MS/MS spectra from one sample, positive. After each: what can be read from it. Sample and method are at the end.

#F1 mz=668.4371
    (59.0497 23) <C3H7O+>
    (70.0655 100)
    (81.0701 38) <C6H9+>
    (89.0599 38)
    (95.0857 36) <C7H11+>
    (107.0857 23) <C8H11+>
    (109.1015 31) <C8H13+>
    (119.0858 20) <C9H11+>
    (121.1014 33) <C9H13+>
    (123.1172 14) <C9H15+>
    (127.1118 16) <C8H15O+>
    (133.0861 13)
    (133.1013 16) <C10H13+>
    (135.1172 18) <C10H15+>
    (141.0184 16) <C6H5O4+>
    (145.1015 12) <C11H13+>
    (147.1170 35) <C11H15+>
    (159.1170 20) <C12H15+>
    (161.1326 25) <C12H17+>
    (173.1328 14) <C13H17+>
    (175.1484 18) <C13H19+>
    (189.1642 14) <C14H21+>
    (203.1798 20) <C15H23+>
    (215.1796 15) <C16H23+>
    (217.1590 17) <C15H21O+>
    (219.1747 15) <C15H23O+>
    (367.2998 16) <C26H39O+>
    (439.3577 23) <C30H47O2+>
Result: Ion formula probably C36H62NO10+. Estimated probability 0.86. RT = 4.5 min

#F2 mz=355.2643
    (62.0606 20)
    (67.0547 7) <C5H7+>
    (81.0702 14) <C6H9+>
    (85.0286 8) <C4H5O2+>
    (95.0857 16) <C7H11+>
    (105.0700 7) <C8H9+>
    (107.0857 9) <C8H11+>
    (109.1014 12) <C8H13+>
    (119.0857 7) <C9H11+>
    (121.1014 14) <C9H13+>
    (133.1014 9) <C10H13+>
    (135.1170 7) <C10H15+>
    (145.1015 51) <C11H13+>
    (146.1046 7)
    (147.0443 23) <C9H7O2+>
    (147.1169 11) <C11H15+>
    (149.1328 22) <C11H17+>
    (159.1171 7) <C12H15+>
    (199.1485 12) <C15H19+>
    (213.1639 8) <C16H21+>
    (215.1795 7) <C16H23+>
    (309.2581 100) <C23H33+>
    (310.2615 23)
    (320.2590 30)
    (337.2529 13) <C24H33O+>
    (338.2697 67)
    (339.2739 10)
    (355.2636 63) <C24H35O2+ (precursor)>
Result: Ion formula probably C24H35O2+. Estimated probability 0.82. RT = 4.5 min.
Ranked candidates: 8% 12-Ketolithocholic acid, CC(CCC(=O)O)C1CCC2C3CCC4CC(O)CCC4(C)C3CC(=O)C12C as [M+H-2H2O]+; 5% CC1CCC2(C)C(=CCC3C2CCC2(C)C(C4=CC(=O)OC4)CCC32)C1 as [M+H]+; 4% CC(C=CC(=O)O)C1CCC2C3CCC4CCCCC4(C)C3CC(=O)C12C as [M+H-H2O]+; 83% something else

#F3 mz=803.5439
    (63.0663 4)
    (67.0548 4) <C5H7+>
    (69.9450 3)
    (70.0653 3)
    (74.9774 4)
    (81.0701 5) <C6H9+>
    (87.0084 4) <C3H3O3+>
    (89.0598 4)
    (91.8915 14)
    (92.1061 4)
    (120.8861 5)
    (135.0862 4)
    (182.7839 4)
    (196.8622 4)
    (280.2645 6)
    (343.2527 6)
    (413.2666 100) <C24H38NaO4+>
    (414.2703 20)
    (467.3604 4)
    (555.2086 5)
    (686.7504 5)
Result: Ion formula probably C48H76NaO8+. Estimated probability 0.89. RT = 4.5 min

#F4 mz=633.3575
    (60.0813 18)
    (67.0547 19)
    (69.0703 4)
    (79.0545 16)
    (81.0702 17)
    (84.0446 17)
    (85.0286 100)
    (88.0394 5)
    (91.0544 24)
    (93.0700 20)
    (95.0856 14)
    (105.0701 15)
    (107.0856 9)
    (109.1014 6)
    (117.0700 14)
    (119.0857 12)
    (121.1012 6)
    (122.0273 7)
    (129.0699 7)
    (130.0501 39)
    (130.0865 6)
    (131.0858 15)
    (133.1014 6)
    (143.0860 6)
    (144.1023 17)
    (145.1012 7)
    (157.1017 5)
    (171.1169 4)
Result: Small ions: 145.1012 C11H13+, 144.1023 C7H14NO2+, 143.0860 C11H11+, 133.1014 C10H13+, 131.0858 C10H11+, 130.0865 C6H12NO2+, 130.0501 C5H8NO3+, 129.0699 C10H9+, 121.1012 C9H13+, 119.0857 C9H11+, 117.0700 C9H9+, 109.1014 C8H13+, 107.0856 C8H11+, 105.0701 C8H9+, 95.0856 C7H11+, 93.0700 C7H9+, 91.0544 C7H7+, 88.0394 C3H6NO2+, 85.0286 C4H5O2+, 84.0446 C4H6NO+, 81.0702 C6H9+, 79.0545 C6H7+, 67.0547 C5H7+, 60.0813 C3H10N+. Formula candidates: C34H53N2O7S+ (score 0.44, explains 100%). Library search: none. RT = 4.5 min

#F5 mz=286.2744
    (55.0548 3)
    (56.0500 7) <C3H6N+>
    (57.0704 3)
    (60.0449 3)
    (67.0546 5) <C5H7+>
    (69.0703 5) <C5H9+>
    (79.0545 3)
    (81.0701 7) <C6H9+>
    (83.0857 5) <C6H11+>
    (93.0700 4) <C7H9+>
    (95.0856 7) <C7H11+>
    (97.1014 3)
    (107.0857 3)
    (109.1013 4)
    (121.1013 4)
    (238.2532 15) <C16H32N+>
    (250.2533 9) <C17H32N+>
    (268.2639 100) <C17H34NO+>
    (269.2673 18)
Result: Ion C17H36NO2+, likely [M+H]+ of C17H35NO2; structure open. Likely class: Organooxygen compounds. Estimated probability 0.97. RT = 4.5 min

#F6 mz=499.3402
    (81.0701 9) <C6H9+>
    (83.0857 3)
    (85.0286 4) <C4H5O2+>
    (89.0597 7)
    (91.8923 5)
    (93.0700 6) <C7H9+>
    (95.0856 6) <C7H11+>
    (107.0856 4) <C8H11+>
    (109.1011 5) <C8H13+>
    (119.0856 5) <C9H11+>
    (121.1012 5) <C9H13+>
    (123.1169 6) <C9H15+>
    (126.0222 13)
    (133.0860 6)
    (133.1014 5) <C10H13+>
    (135.1169 5) <C10H15+>
    (147.1171 4)
    (149.0962 7) <C10H13O+>
    (151.0755 5) <C9H11O2+>
    (159.1170 4)
    (165.0913 100) <C10H13O2+>
    (166.0946 18)
    (189.1274 3)
    (191.1070 5) <C12H15O2+>
    (221.1901 4)
    (283.1752 4)
    (346.2050 4)
    (499.3393 91) <C29H48NaO5+ (precursor)>
Result: Ion C29H48NaO5+, likely [M+Na]+ of C29H48O5; structure open. Estimated probability 0.84. RT = 4.5 min.
Ranked candidates for C29H48O5 [M+Na]+: 17% CC1=C(C)C(=O)C(CCC(C)(O)CCCC(C)CCCC(C)CCCC(C)C(=O)O)=C(C)C1=O; 9% Cc1c(C)c2c(c(C)c1O)CCC(C)(CCCC(C)CCCC(C)(O)CCCC(C)C(=O)O)O2 (in silico); 74% something else

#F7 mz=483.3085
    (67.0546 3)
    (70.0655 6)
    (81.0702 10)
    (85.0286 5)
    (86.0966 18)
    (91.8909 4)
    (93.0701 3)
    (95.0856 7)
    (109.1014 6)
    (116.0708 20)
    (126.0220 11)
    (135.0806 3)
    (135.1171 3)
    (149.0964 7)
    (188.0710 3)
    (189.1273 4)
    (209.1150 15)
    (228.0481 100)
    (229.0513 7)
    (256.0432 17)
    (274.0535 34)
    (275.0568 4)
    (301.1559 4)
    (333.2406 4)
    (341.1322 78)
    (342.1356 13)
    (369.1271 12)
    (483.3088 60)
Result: Small ions: 149.0964 C10H13O+, 116.0708 C5H10NO2+, 109.1014 C8H13+, 95.0856 C7H11+, 86.0966 C5H12N+, 85.0286 C4H5O2+, 81.0702 C6H9+, 70.0655 C4H8N+. Formula: undetermined. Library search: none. RT = 4.6 min

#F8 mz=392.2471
    (67.0547 57) <C5H7+>
    (69.0703 12) <C5H9+>
    (79.0545 9) <C6H7+>
    (81.0701 100) <C6H9+>
    (83.0857 10) <C6H11+>
    (85.0286 89) <C4H5O2+>
    (93.0700 12) <C7H9+>
    (95.0856 96) <C7H11+>
    (107.0856 12) <C8H11+>
    (109.1013 42) <C8H13+>
    (119.0857 12) <C9H11+>
    (121.1013 16) <C9H13+>
    (123.1169 26) <C9H15+>
    (131.0857 10) <C10H11+>
    (133.1013 11) <C10H13+>
    (135.1170 14) <C10H15+>
    (137.1327 19) <C10H17+>
    (147.1170 10) <C11H15+>
    (149.0235 10) <C8H5O3+>
    (149.1327 11) <C11H17+>
    (151.1483 10) <C11H19+>
    (159.1170 11) <C12H15+>
    (173.1327 16) <C13H17+>
    (243.2110 20) <C18H27+>
    (261.2216 16) <C18H29O+>
    (293.2478 43) <C19H33O2+>
    (294.2513 9)
    (376.2598 34)
Result: Ion C19H38NO5S+, likely [M+NH4]+ of C19H34O5S; structure open. Estimated probability 0.76. RT = 4.6 min

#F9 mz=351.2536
    (67.0546 25) <C5H7+>
    (69.0702 13) <C5H9+>
    (79.0545 32) <C6H7+>
    (81.0701 41) <C6H9+>
    (91.0544 19) <C7H7+>
    (93.0700 58) <C7H9+>
    (95.0857 35) <C7H11+>
    (105.0700 31) <C8H9+>
    (107.0857 48) <C8H11+>
    (109.1013 17) <C8H13+>
    (119.0857 32) <C9H11+>
    (121.1013 49) <C9H13+>
    (131.0858 18) <C10H11+>
    (133.1013 45) <C10H13+>
    (135.1170 51) <C10H15+>
    (145.1014 25) <C11H13+>
    (147.1170 54) <C11H15+>
    (149.1327 40) <C11H17+>
    (159.1171 26) <C12H15+>
    (161.1327 32) <C12H17+>
    (171.1169 13) <C13H15+>
    (173.1328 13) <C13H17+>
    (175.1481 13) <C13H19+>
    (185.1328 16) <C14H17+>
    (241.1953 36) <C18H25+>
    (259.2060 100) <C18H27O+>
    (260.2096 17)
    (351.2527 28) <C21H35O4+ (precursor)>
Result: Ion C21H35O4+, likely [M+H]+ of C21H34O4; structure open. Estimated probability 0.93. RT = 4.6 min

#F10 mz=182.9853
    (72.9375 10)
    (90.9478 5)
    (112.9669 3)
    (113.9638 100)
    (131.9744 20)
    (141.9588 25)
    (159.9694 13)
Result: Likely inorganic or metal-containing ion. Estimated probability 0.80. RT = 4.6 min

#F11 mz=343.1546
    (105.0336 66) <C7H5O+>
    (106.0370 6)
    (109.1014 3)
    (163.0756 100) <C10H11O2+>
    (164.0790 11)
Result: [M+H]+ of C20H22O5; best candidate, uncertain: Di(propylene glycol) dibenzoate, CC(COCC(C)OC(=O)c1ccccc1)OC(=O)c1ccccc1. Estimated probability 0.60. RT = 4.6 min.
Ranked candidates for C20H22O5 [M+H]+: 60% Di(propylene glycol) dibenzoate, CC(COCC(C)OC(=O)c1ccccc1)OC(=O)c1ccccc1; 11% 2-(2-benzoyloxypropoxy)propyl benzoate, CC(COC(=O)c1ccccc1)OCC(C)OC(=O)c1ccccc1; 10% 3-(3-benzoyloxypropoxy)propyl benzoate, O=C(OCCCOCCCOC(=O)c1ccccc1)c1ccccc1; 9% 2-(1-benzoyloxypropan-2-yloxy)propyl benzoate, CC(COC(=O)c1ccccc1)OC(C)COC(=O)c1ccccc1; 10% something else

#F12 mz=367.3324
    (55.0548 4) <C4H7+>
    (67.0546 5) <C5H7+>
    (69.0704 3) <C5H9+>
    (72.0811 63) <C4H10N+>
    (73.0845 3)
    (81.0701 9) <C6H9+>
    (83.0857 3)
    (85.0286 29) <C4H5O2+>
    (93.0700 3)
    (95.0857 9) <C7H11+>
    (98.0602 4) <C5H8NO+>
    (107.0857 3)
    (109.1013 5) <C8H13+>
    (121.1013 3)
    (123.1169 3)
    (135.1170 3)
    (207.1745 3)
    (225.1853 3) <C14H25O2+>
    (309.2065 8)
    (332.2955 3) <C22H38NO+>
    (350.3059 77) <C22H40NO2+>
    (351.3093 17)
    (367.3325 100) <C22H43N2O2+ (precursor)>
Result: A weak lead: FA 18:2;O amide of putrescine, C22H42N2O2, [M+H]+. Estimated probability 0.84. RT = 4.6 min

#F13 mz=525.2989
    (81.0702 11) <C6H9+>
    (95.0857 7) <C7H11+>
    (107.0856 5) <C8H11+>
    (109.1014 6) <C8H13+>
    (119.0857 4)
    (121.1013 6) <C9H13+>
    (123.0805 3)
    (123.1169 5) <C9H15+>
    (126.0222 48) <C2H8NO3S+>
    (135.1171 6) <C10H15+>
    (147.1171 4)
    (149.0963 5) <C10H13O+>
    (149.1329 5) <C11H17+>
    (151.0756 100) <C9H11O2+>
    (152.0790 9)
    (165.0915 4)
    (175.1118 4) <C12H15O+>
    (177.0912 7) <C11H13O2+>
    (177.1278 3)
    (189.1276 5) <C13H17O+>
    (191.1069 31) <C12H15O2+>
    (192.1102 5)
    (205.1226 15) <C13H17O2+>
    (222.0796 5) <C8H16NO4S+>
    (234.0797 5) <C9H16NO4S+>
    (358.2053 8) <C18H32NO4S+>
    (508.2738 4)
Result: Ion formula probably C27H45N2O6S+. Another ion of the same compound would help confirm this. Estimated probability 0.52. RT = 4.6 min

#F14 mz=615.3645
    (146.0603 78) <C9H8NO+>
    (147.0635 7)
    (162.0552 66) <C9H8NO2+>
    (163.0585 6)
    (190.0500 38) <C10H8NO3+>
    (191.0533 4)
    (208.0607 100) <C10H10NO4+>
    (209.0641 10)
    (355.2635 26) <C24H35O2+>
    (356.2670 6)
Result: Ion formula probably C34H51N2O8+. Likely class: Steroids and steroid derivatives. Estimated probability 0.65. RT = 4.6 min

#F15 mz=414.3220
    (60.0813 13) <C3H10N+>
    (67.0547 10) <C5H7+>
    (69.0703 10) <C5H9+>
    (81.0701 25) <C6H9+>
    (83.0858 9) <C6H11+>
    (85.0286 12) <C4H5O2+>
    (95.0856 36) <C7H11+>
    (97.1013 14) <C7H13+>
    (107.0856 4)
    (109.1013 19) <C8H13+>
    (111.1170 11) <C8H15+>
    (119.0857 100) <C9H11+>
    (120.0891 5)
    (123.1170 15) <C9H15+>
    (135.0806 8) <C9H11O+>
    (137.1327 10) <C10H17+>
    (193.1953 8) <C14H25+>
    (211.2059 8) <C14H27O+>
    (414.3219 42) <C23H44NO5+ (precursor)>
Result: The ion is C23H44NO5+. Estimated probability 1.00. RT = 4.7 min

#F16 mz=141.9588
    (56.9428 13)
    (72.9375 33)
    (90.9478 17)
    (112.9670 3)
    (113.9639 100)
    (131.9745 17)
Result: Likely inorganic or metal-containing ion. Estimated probability 0.80. RT = 4.7 min

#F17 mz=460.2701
    (60.0449 68) <C2H6NO+>
    (69.0703 12) <C5H9+>
    (81.0702 24) <C6H9+>
    (91.8917 13)
    (93.0702 11) <C7H9+>
    (95.0856 28) <C7H11+>
    (105.0700 14) <C8H9+>
    (106.0500 21) <C3H8NO3+>
    (107.0855 18) <C8H11+>
    (109.1015 25) <C8H13+>
    (119.0858 100) <C9H11+>
    (120.0892 14)
    (121.1014 12) <C9H13+>
    (123.1170 17) <C9H15+>
    (133.1015 14) <C10H13+>
    (135.0807 29) <C9H11O+>
    (143.1070 11) <C8H15O2+>
    (149.0965 35) <C10H13O+>
    (151.0756 37) <C9H11O2+>
    (157.0610 33)
    (159.1171 13) <C12H15+>
    (165.0912 16) <C10H13O2+>
    (175.0714 27)
    (189.1275 21) <C13H17O+>
    (191.1069 43) <C12H15O2+>
    (193.0824 38)
    (232.0932 33)
    (268.2275 13) <C16H30NO2+>
Result: Ion formula probably C26H38NO6+. Estimated probability 0.55. RT = 4.7 min

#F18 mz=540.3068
    (81.0701 4) <C6H9+>
    (86.0966 14) <C5H12N+>
    (95.0857 4)
    (104.1071 100) <C5H14NO+>
    (105.1105 4)
    (120.0809 5) <C8H10N+>
    (146.9820 12) <C2H5NaO4P+>
    (165.0913 10) <C10H13O2+>
    (166.0866 7) <C9H12NO2+>
    (184.0738 4)
    (481.2332 9) <C23H39NaO7P+>
Result: A weak lead: LPC 18:3, C26H48NO7P, [M+Na]+. Estimated probability 0.51. RT = 4.7 min

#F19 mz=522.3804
    (60.0813 6) <C3H10N+>
    (81.0701 5) <C6H9+>
    (85.0286 26) <C4H5O2+>
    (95.0857 4) <C7H11+>
    (104.1071 5) <C5H14NO+>
    (107.0857 3)
    (109.1013 4)
    (123.0442 13) <C7H7O2+>
    (126.0221 14)
    (149.0964 4)
    (165.0913 100) <C10H13O2+>
    (166.0946 10)
    (184.0736 6)
    (205.1226 4) <C13H17O2+>
    (361.2737 5) <C23H37O3+>
    (522.3793 5) <C30H52NO6+ (precursor)>
Result: Ion formula probably C30H52NO6+. This scan alone may not settle the call. Estimated probability 0.80. RT = 4.7 min

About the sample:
Source: Mus musculus
Instrument: Q Exactive
Preparation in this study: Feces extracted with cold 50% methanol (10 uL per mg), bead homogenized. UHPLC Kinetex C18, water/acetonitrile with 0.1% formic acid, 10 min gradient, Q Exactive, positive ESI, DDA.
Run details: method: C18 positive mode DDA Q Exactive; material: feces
Data set: Maternal Infant Mouse Antibiotics
